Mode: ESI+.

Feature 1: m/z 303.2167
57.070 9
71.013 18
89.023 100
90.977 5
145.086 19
[M+H]+ of C16H30O5; best candidate, uncertain: dibutyl 2-butoxybutanedioate, CCCCOC(=O)CC(OCCCC)C(=O)OCCCC. RT 6.1 min.
Chance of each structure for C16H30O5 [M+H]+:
dibutyl 2-butoxybutanedioate, CCCCOC(=O)CC(OCCCC)C(=O)OCCCC: 60%
bis(2-methylpropyl) 2-(2-methylpropoxy)butanedioate, CC(C)COC(=O)CC(OCC(C)C)C(=O)OCC(C)C: 9%
not listed: 31%
Peak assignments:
145.086: C7H13O3+
89.023: C3H5O3+
71.013: C3H3O2+
57.070: C4H9+

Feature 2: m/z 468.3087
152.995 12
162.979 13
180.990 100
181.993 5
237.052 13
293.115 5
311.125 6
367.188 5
Ion C22H47NO7P+, likely [M+NH4]+ of C22H43O7P; structure open. RT 6.2 min.
Peak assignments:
367.188: C16H32O7P+
311.125: C12H24O7P+
237.052: C8H14O6P+
180.990: C4H6O6P+
162.979: C4H4O5P+
152.995: C3H6O5P+

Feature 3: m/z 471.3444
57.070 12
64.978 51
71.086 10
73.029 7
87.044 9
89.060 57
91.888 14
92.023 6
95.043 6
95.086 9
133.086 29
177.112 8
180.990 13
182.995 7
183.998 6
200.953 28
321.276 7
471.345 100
Tentative composition C28H48NaO4+. This ion alone may not settle the call. RT 6.2 min.
Peak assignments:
471.345: C28H48NaO4+ precursor
321.276: C19H38NaO2+
95.086: C7H11+
87.044: C4H7O2+
73.029: C3H5O2+
71.086: C5H11+
57.070: C4H9+

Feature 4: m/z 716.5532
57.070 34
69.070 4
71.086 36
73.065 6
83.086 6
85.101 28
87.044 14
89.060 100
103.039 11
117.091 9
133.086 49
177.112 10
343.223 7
[M+NH4]+ of C36H74O12; a weak lead is CCCCCCCCCCCCCCOCCOCCOCCOCCOCCOCCOCCOCCOCCOCCOCCO or something close to it. Likely class: Organooxygen compounds. RT 6.2 min.
Chance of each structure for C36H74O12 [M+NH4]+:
CCCCCCCCCCCCCCOCCOCCOCCOCCOCCOCCOCCOCCOCCOCCOCCO: 55%
not listed: 45%
Peak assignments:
177.112: C8H17O4+
133.086: C6H13O3+
117.091: C6H13O2+
103.039: C4H7O3+
89.060: C4H9O2+
87.044: C4H7O2+
85.101: C6H13+
83.086: C6H11+
73.065: C4H9O+
71.086: C5H11+
69.070: C5H9+
57.070: C4H9+

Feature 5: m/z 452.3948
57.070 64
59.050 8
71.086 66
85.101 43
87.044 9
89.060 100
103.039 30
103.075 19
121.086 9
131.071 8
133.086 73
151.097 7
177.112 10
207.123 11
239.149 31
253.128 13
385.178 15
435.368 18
[M+NH4]+ of C24H50O6; a weak lead is CCCCCCCCCCCCCCOCCOCCOCCOCCOCCO or something close to it. Likely class: Organooxygen compounds. RT 6.2 min.
Chance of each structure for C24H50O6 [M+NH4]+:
CCCCCCCCCCCCCCOCCOCCOCCOCCOCCO: 57%
not listed: 43%
Peak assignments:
435.368: C24H51O6+
239.149: C10H23O6+
207.123: C9H19O5+
151.097: C6H15O4+
131.071: C6H11O3+
121.086: C5H13O3+
103.075: C5H11O2+
103.039: C4H7O3+
87.044: C4H7O2+
85.101: C6H13+
71.086: C5H11+
59.050: C3H7O+
57.070: C4H9+

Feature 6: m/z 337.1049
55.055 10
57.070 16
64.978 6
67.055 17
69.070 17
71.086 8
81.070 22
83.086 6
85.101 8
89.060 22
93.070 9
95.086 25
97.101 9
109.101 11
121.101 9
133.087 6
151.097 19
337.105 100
Tentative composition C18H18NaO5+. RT 6.2 min.
Peak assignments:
337.105: C18H18NaO5+ precursor
121.101: C9H13+
109.101: C8H13+
97.101: C7H13+
95.086: C7H11+
93.070: C7H9+
85.101: C6H13+
83.086: C6H11+
81.070: C6H9+
71.086: C5H11+
69.070: C5H9+
67.055: C5H7+
57.070: C4H9+
55.055: C4H7+

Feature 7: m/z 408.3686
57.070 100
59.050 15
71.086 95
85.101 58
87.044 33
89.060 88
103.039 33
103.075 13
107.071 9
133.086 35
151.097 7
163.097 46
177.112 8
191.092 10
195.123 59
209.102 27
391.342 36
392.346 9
[M+NH4]+ of C22H46O5; a weak lead is 2-[2-[2-(2-tetradecoxyethoxy)ethoxy]ethoxy]ethanol, CCCCCCCCCCCCCCOCCOCCOCCOCCO or something close to it. Likely class: Organooxygen compounds. RT 6.2 min.
Chance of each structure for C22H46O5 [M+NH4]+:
2-[2-[2-(2-tetradecoxyethoxy)ethoxy]ethoxy]ethanol, CCCCCCCCCCCCCCOCCOCCOCCOCCO: 20%
not listed: 80%
Peak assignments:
391.342: C22H47O5+
195.123: C8H19O5+
163.097: C7H15O4+
151.097: C6H15O4+
107.071: C4H11O3+
103.075: C5H11O2+
103.039: C4H7O3+
87.044: C4H7O2+
85.101: C6H13+
71.086: C5H11+
59.050: C3H7O+
57.070: C4H9+

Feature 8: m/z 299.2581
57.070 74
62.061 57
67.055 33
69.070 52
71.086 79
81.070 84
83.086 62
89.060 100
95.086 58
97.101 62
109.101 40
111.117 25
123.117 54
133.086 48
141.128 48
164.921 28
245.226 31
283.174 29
Ion C18H35O3+, likely [M+H]+ of C18H34O3; structure open. RT 6.2 min.
Chance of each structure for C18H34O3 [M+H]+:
FA 18:1+1O, CCCCCCCCC1OC1CCCCCCCC(=O)O: 6%
10-Oxooctadecanoic acid, CCCCCCCCC(=O)CCCCCCCCC(=O)O: 4%
not listed: 90%
Peak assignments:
245.226: C18H29+
141.128: C9H17O+
123.117: C9H15+
111.117: C8H15+
109.101: C8H13+
97.101: C7H13+
95.086: C7H11+
83.086: C6H11+
81.070: C6H9+
71.086: C5H11+
69.070: C5H9+
67.055: C5H7+
57.070: C4H9+

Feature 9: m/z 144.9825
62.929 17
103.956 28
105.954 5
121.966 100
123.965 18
Likely inorganic or metal-containing ion. RT 6.2 min.

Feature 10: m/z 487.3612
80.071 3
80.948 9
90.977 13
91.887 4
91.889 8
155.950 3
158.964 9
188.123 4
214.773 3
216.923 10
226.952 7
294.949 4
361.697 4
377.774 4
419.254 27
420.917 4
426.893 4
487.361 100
Tentative composition C25H52NaO7+. This ion alone may not settle the call. RT 6.2 min.

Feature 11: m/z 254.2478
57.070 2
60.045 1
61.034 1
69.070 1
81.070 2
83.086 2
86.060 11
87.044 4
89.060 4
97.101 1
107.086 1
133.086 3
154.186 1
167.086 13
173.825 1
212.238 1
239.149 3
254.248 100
Tentative composition C16H32NO+. The call may need more than this one scan. RT 6.3 min.

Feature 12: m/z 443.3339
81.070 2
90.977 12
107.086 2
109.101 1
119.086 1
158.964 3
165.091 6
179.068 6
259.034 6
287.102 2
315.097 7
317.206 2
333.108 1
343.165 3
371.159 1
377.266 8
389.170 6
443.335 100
Composition C23H48NaO6+; not identified further. This ion alone may not settle the call. RT 6.3 min.

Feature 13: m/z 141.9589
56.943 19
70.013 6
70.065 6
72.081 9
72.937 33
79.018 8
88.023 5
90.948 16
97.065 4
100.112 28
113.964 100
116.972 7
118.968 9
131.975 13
Likely inorganic or metal-containing ion. RT 6.3 min.

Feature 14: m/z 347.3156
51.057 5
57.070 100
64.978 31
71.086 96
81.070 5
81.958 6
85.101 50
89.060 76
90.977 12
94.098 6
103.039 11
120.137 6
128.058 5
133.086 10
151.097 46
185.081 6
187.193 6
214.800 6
[M+H]+ of C20H42O4; a weak lead is 2-[2-(2-tetradecoxyethoxy)ethoxy]ethanol, CCCCCCCCCCCCCCOCCOCCOCCO or something close to it. Likely class: Organooxygen compounds. RT 6.3 min.
Chance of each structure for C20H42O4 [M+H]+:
2-[2-(2-tetradecoxyethoxy)ethoxy]ethanol, CCCCCCCCCCCCCCOCCOCCOCCO: 68%
not listed: 32%
Peak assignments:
151.097: C6H15O4+
103.039: C4H7O3+
85.101: C6H13+
81.070: C6H9+
71.086: C5H11+
57.070: C4H9+

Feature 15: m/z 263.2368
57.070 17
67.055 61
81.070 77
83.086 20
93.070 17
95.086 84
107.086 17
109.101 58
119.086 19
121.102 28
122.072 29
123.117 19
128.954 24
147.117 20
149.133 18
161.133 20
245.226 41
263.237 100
Composition C18H31O+; not identified further. Likely class: Fatty Acyls. RT 6.3 min.
Peak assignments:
263.237: C18H31O+ precursor
245.226: C18H29+
161.133: C12H17+
149.133: C11H17+
147.117: C11H15+
123.117: C9H15+
121.102: C9H13+
119.086: C9H11+
109.101: C8H13+
107.086: C8H11+
95.086: C7H11+
93.070: C7H9+
83.086: C6H11+
81.070: C6H9+
67.055: C5H7+
57.070: C4H9+

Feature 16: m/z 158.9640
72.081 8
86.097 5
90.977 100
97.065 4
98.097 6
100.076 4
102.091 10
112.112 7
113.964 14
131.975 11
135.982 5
Likely inorganic or metal-containing ion. A better scan would help confirm this. RT 6.3 min.

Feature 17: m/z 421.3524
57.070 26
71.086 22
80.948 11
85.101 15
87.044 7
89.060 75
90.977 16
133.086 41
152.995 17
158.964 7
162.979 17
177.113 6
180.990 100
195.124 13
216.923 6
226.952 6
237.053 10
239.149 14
Ion C23H49O6+, likely [M+H]+ of C23H48O6; structure open. Likely class: Organooxygen compounds. RT 6.3 min.
Chance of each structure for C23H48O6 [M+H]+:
2-[2-[2-[2-(2-tridecoxyethoxy)ethoxy]ethoxy]ethoxy]ethanol, CCCCCCCCCCCCCOCCOCCOCCOCCOCCO: 30%
not listed: 70%
Peak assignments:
239.149: C10H23O6+
195.124: C8H19O5+
87.044: C4H7O2+
85.101: C6H13+
71.086: C5H11+
57.070: C4H9+

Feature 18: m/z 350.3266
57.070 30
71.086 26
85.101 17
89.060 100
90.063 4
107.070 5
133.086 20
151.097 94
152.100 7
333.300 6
[M+NH4]+ of C19H40O4; a weak lead is 2-[2-(2-tridecoxyethoxy)ethoxy]ethanol, CCCCCCCCCCCCCOCCOCCOCCO or something close to it. Likely class: Organooxygen compounds. RT 6.3 min.
Chance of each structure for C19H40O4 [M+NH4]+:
2-[2-(2-tridecoxyethoxy)ethoxy]ethanol, CCCCCCCCCCCCCOCCOCCOCCO: 59%
2-[2-[2-(11-methyldodecoxy)ethoxy]ethoxy]ethanol, CC(C)CCCCCCCCCCOCCOCCOCCO: 7%
not listed: 34%
Peak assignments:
333.300: C19H41O4+
151.097: C6H15O4+
107.070: C4H11O3+
85.101: C6H13+
71.086: C5H11+
57.070: C4H9+

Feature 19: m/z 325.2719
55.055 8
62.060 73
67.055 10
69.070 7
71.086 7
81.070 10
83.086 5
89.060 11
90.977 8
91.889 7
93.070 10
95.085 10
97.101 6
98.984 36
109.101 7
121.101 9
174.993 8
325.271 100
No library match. Formula: undetermined. Low-mass fragments fit 121.101 C9H13+, 109.101 C8H13+, 97.101 C7H13+, 95.085 C7H11+, 93.070 C7H9+, 89.060 C4H9O2+, 83.086 C6H11+, 81.070 C6H9+, 71.086 C5H11+, 69.070 C5H9+, 67.055 C5H7+, 62.060 C2H8NO+, 55.055 C4H7+. Possible markers: 89.060 (polyethylene glycol unit). RT 6.4 min.

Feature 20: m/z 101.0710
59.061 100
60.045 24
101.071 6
Ion C4H9N2O+, likely [M+H]+ of C4H8N2O; structure open. RT 6.4 min.
Chance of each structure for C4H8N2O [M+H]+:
N-(1-aminoethenyl)acetamide, C=C(N)NC(C)=O: 19%
N-(methyliminomethyl)acetamide, CN=CNC(C)=O: 7%
not listed: 74%
Peak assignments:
101.071: C4H9N2O+ precursor
60.045: C2H6NO+
59.061: C2H7N2+

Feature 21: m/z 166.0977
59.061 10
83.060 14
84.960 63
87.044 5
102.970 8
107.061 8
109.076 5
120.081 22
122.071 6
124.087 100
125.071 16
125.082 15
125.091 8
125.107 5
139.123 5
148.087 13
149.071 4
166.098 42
Ion C8H12N3O+, likely [M+H]+ of C8H11N3O; structure open. RT 6.4 min.
Chance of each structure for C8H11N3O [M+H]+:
N-(2,4-diaminophenyl)acetamide, CC(=O)Nc1ccc(N)cc1N: 8%
CC(=O)Nc1cnc(C)nc1C (in silico): 5%
N-(2,5-dimethylpyrimidin-4-yl)acetamide, CC(=O)Nc1nc(C)ncc1C (in silico): 3%
not listed: 84%
Peak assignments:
166.098: C8H12N3O+ precursor
149.071: C8H9N2O+
148.087: C8H10N3+
125.071: C6H9N2O+
124.087: C6H10N3+
122.071: C6H8N3+
109.076: C6H9N2+
107.061: C6H7N2+
83.060: C4H7N2+
59.061: C2H7N2+

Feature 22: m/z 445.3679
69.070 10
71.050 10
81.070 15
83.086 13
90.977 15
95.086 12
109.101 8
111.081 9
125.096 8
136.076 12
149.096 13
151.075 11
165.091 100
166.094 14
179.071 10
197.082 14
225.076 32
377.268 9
Ion C29H49O3+, likely [M+H]+ of C29H48O3; structure open. Likely class: Prenol lipids. A better scan would help confirm this. RT 6.4 min.
Peak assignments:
179.071: C10H11O3+
165.091: C10H13O2+
151.075: C9H11O2+
149.096: C10H13O+
125.096: C8H13O+
111.081: C7H11O+
109.101: C8H13+
95.086: C7H11+
83.086: C6H11+
81.070: C6H9+
71.050: C4H7O+
69.070: C5H9+

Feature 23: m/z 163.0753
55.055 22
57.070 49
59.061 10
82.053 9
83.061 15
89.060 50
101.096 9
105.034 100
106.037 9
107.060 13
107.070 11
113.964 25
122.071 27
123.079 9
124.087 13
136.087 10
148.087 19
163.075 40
Ion C10H11O2+, likely [M+H]+ of C10H10O2; structure open. RT 6.4 min.

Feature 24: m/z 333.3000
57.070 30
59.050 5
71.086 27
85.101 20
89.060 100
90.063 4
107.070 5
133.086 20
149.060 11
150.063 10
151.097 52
[M+H]+ of C19H40O4; a weak lead is 2-[2-(2-tridecoxyethoxy)ethoxy]ethanol, CCCCCCCCCCCCCOCCOCCOCCO or something close to it. Likely class: Organooxygen compounds. RT 6.4 min.
Chance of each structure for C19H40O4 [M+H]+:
2-[2-(2-tridecoxyethoxy)ethoxy]ethanol, CCCCCCCCCCCCCOCCOCCOCCO: 64%
2-[2-[2-(11-methyldodecoxy)ethoxy]ethoxy]ethanol, CC(C)CCCCCCCCCCOCCOCCOCCO: 4%
not listed: 32%
Peak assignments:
151.097: C6H15O4+
107.070: C4H11O3+
85.101: C6H13+
71.086: C5H11+
59.050: C3H7O+
57.070: C4H9+

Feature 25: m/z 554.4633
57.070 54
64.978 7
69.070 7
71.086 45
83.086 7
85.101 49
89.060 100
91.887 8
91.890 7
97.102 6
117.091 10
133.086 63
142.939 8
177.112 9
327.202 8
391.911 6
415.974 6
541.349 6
[M+NH4]+ of C29H60O8; a weak lead is CCCCCCCCCCCCCCCOCCOCCOCCOCCOCCOCCOCCO or something close to it. Likely class: Organooxygen compounds. RT 6.4 min.
Chance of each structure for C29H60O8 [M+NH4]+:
CCCCCCCCCCCCCCCOCCOCCOCCOCCOCCOCCOCCO: 62%
not listed: 38%
Peak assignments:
327.202: C14H31O8+
117.091: C6H13O2+
97.102: C7H13+
85.101: C6H13+
83.086: C6H11+
71.086: C5H11+
69.070: C5H9+
57.070: C4H9+

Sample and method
Organism: Homo sapiens
MS platform: Q Exactive
Study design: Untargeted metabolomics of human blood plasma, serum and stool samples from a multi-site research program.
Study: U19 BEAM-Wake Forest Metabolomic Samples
Keywords: Serum, Plasma, Fecal
MassIVE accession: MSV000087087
